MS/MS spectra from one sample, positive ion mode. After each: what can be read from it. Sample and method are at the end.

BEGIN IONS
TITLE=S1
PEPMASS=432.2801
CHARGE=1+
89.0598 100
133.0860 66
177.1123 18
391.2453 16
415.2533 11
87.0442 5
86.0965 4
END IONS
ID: Likely Nonaethylene glycol, OCCOCCOCCOCCOCCOCCOCCOCCOCCO (C18H38O10, [M+NH4]+). Likely class: Organooxygen compounds. (p = 0.87). Observed at 158 s.
Fragment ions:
  415.2533 = C18H39O10+ (NH3 lost)
  177.1123 = C8H17O4+
  133.0860 = C6H13O3+
  89.0598 = C4H9O2+
  87.0442 = C4H7O2+
Possible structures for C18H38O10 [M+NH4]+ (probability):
  Nonaethylene glycol, OCCOCCOCCOCCOCCOCCOCCOCCOCCO, p=87%
  not listed, p=13%

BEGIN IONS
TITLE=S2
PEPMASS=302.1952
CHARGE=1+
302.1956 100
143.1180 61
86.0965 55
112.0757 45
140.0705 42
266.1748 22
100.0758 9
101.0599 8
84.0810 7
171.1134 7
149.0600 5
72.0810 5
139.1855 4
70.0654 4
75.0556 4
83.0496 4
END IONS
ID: Ion formula probably C15H28NO5+. A better scan would help confirm this. (p = 0.73). Observed at 158 s.
Fragment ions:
  302.1956 = C15H28NO5+ precursor
  266.1748 = C15H24NO3+ (2 H2O lost)
  149.0600 = C9H9O2+
  140.0705 = C7H10NO2+
  112.0757 = C6H10NO+
  101.0599 = C5H9O2+
  100.0758 = C5H10NO+
  86.0965 = C5H12N+
  84.0810 = C5H10N+
  83.0496 = C5H7O+
  72.0810 = C4H10N+
  70.0654 = C4H8N+

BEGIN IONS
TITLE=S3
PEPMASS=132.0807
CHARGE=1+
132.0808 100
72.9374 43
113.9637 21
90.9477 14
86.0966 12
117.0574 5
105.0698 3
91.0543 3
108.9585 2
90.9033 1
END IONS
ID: Ion formula probably C9H10N+. Observed at 159 s.

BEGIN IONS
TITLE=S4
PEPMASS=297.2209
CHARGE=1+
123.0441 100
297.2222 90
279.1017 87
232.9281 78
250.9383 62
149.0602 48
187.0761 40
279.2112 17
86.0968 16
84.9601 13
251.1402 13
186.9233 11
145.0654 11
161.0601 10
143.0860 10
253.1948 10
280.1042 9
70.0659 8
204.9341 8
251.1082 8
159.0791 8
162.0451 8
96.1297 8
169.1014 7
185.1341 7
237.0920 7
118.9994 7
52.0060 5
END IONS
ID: Precursor loses H2O to 279.2112. By mass alone: 169.1014 C13H13+, 143.0860 C11H11+, 86.0968 C5H12N+. Possible markers: 86.0968 (leucine or isoleucine immonium). No confident formula. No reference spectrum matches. Observed at 160 s.

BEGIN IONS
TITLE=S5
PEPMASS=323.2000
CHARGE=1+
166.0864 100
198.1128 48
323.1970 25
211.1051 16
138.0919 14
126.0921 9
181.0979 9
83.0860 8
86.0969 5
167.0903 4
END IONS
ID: By mass alone: 86.0969 C5H12N+, 83.0860 C6H11+. No confident formula. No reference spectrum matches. Observed at 160 s.

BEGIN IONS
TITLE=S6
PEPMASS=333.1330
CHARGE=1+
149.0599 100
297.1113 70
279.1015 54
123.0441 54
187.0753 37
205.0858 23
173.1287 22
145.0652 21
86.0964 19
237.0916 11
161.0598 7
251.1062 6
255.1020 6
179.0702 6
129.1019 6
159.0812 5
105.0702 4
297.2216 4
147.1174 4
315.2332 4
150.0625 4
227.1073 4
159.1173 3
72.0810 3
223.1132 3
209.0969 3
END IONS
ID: Precursor loses 2 H2O to 297.1113, 3 H2O to 279.1015, C6H10O4 to 187.0753. By mass alone: 173.1287 C8H17N2O2+, 123.0441 C7H7O2+, 86.0964 C5H12N+. Possible markers: 86.0964 (leucine or isoleucine immonium). No confident formula. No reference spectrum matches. Observed at 160 s.

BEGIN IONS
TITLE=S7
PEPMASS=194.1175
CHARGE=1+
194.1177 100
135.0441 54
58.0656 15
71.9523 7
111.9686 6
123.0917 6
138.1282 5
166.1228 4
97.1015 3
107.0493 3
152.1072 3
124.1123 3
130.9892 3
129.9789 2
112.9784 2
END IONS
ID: Tentatively (4-carboxyphenyl)methyl-trimethylazanium, C[N+](C)(C)Cc1ccc(C(=O)O)cc1 or a related isomer (C11H16NO2, [M]+). (p = 0.51). Observed at 162 s.
Fragment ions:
  194.1177 = C11H16NO2+ precursor
  166.1228 = C10H16NO+ (CO lost)
  152.1072 = C9H14NO+ (C2H2O lost)
  138.1282 = C9H16N+ (C2O2 lost)
  135.0441 = C8H7O2+ (C3H9N lost)
  124.1123 = C8H14N+ (C3H2O2 lost)
  107.0493 = C7H7O+ (C4H9NO lost)
  97.1015 = C7H13+ (C4H3NO2 lost)
  58.0656 = C3H8N+
Possible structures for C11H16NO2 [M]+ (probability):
  (4-carboxyphenyl)methyl-trimethylazanium, C[N+](C)(C)Cc1ccc(C(=O)O)cc1, p=29%
  (3-carboxyphenyl)methyl-trimethylazanium, C[N+](C)(C)Cc1cccc(C(=O)O)c1, p=3%
  not listed, p=68%

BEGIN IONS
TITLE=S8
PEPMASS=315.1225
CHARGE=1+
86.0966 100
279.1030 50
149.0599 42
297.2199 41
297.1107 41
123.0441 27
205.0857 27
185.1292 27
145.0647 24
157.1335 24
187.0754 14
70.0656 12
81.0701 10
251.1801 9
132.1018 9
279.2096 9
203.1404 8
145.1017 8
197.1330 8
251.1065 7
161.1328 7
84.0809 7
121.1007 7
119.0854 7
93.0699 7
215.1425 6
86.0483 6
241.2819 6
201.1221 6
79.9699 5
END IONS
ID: By mass alone: 161.1328 C12H17+, 157.1335 C8H17N2O+, 145.1017 C11H13+, 132.1018 C6H14NO2+, 123.0441 C7H7O2+, 121.1007 C9H13+, 119.0854 C9H11+, 93.0699 C7H9+, 86.0966 C5H12N+, 84.0809 C5H10N+, 81.0701 C6H9+, 70.0656 C4H8N+. Possible markers: 86.0966 (leucine or isoleucine immonium). No confident formula. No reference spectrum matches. Observed at 162 s.

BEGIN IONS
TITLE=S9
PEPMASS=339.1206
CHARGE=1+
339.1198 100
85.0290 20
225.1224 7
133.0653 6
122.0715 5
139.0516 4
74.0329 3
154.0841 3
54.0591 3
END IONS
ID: Ion formula probably C18H20NaO5+. This ion alone may not settle the call. (p = 0.81). Observed at 163 s.
Fragment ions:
  339.1198 = C18H20NaO5+ precursor
  133.0653 = C9H9O+
  85.0290 = C4H5O2+

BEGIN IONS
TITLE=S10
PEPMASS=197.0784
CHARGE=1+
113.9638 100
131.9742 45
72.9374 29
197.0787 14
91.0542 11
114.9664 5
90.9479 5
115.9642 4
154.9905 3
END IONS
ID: Likely inorganic or metal-containing ion. (p = 0.80). Observed at 163 s.

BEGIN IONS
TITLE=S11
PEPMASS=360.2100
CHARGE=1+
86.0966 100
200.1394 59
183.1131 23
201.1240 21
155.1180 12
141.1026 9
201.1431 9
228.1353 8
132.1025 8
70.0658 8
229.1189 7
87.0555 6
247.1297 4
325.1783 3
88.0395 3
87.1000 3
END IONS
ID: By mass alone: 155.1180 C8H15N2O+, 141.1026 C7H13N2O+, 132.1025 C6H14NO2+, 87.0555 C3H7N2O+, 86.0966 C5H12N+, 70.0658 C4H8N+. Possible markers: 86.0966 (leucine or isoleucine immonium). No confident formula. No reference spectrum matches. Observed at 163 s.

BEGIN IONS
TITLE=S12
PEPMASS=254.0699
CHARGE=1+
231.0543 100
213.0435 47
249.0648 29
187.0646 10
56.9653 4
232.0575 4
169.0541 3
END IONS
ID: Likely metal adduct ion. (p = 0.73). Observed at 163 s.

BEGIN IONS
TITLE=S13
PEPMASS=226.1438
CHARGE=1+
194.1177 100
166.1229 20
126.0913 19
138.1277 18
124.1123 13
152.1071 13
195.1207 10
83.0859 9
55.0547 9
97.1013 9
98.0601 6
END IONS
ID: Likely formula C12H19NO3 ([M+H]+, ion C12H20NO3+). (p = 0.88). Observed at 164 s.
Fragment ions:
  194.1177 = C11H16NO2+ (CH4O lost)
  166.1229 = C10H16NO+ (C2H4O2 lost)
  152.1071 = C9H14NO+ (C3H6O2 lost)
  138.1277 = C9H16N+ (C3H4O3 lost)
  126.0913 = C7H12NO+
  124.1123 = C8H14N+
  98.0601 = C5H8NO+
  97.1013 = C7H13+
  83.0859 = C6H11+
  55.0547 = C4H7+

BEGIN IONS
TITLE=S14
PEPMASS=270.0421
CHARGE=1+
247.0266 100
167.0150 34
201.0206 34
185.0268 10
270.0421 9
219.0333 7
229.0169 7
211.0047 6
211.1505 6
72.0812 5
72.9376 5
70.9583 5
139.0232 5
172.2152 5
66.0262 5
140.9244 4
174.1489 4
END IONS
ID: Reads as iron adduct ion (FeC10H16NO4+). (p = 0.66). Observed at 165 s.

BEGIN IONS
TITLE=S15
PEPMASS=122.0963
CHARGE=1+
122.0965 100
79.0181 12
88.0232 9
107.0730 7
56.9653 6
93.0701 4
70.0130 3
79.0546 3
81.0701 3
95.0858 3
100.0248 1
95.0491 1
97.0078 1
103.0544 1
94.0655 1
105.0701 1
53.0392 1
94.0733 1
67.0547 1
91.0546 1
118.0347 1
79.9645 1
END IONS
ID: Likely formula C8H11N ([M+H]+, ion C8H12N+). Observed at 165 s.

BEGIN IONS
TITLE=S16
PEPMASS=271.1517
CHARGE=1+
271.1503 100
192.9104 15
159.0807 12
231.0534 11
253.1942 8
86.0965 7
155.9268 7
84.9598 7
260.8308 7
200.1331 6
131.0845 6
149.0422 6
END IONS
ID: Likely inorganic or metal-containing ion. A better scan would help confirm this. (p = 0.78). Observed at 165 s.

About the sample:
Organism: Rattus norvegicus
Mass spectrometer: Q Exactive
Preparation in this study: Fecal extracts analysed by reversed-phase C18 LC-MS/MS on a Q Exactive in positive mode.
Sample: material: feces; setting: chronic disruption of rhythms; treatment: prebiotic diet
Title: ONR Primary - Rat - fecal
Accession: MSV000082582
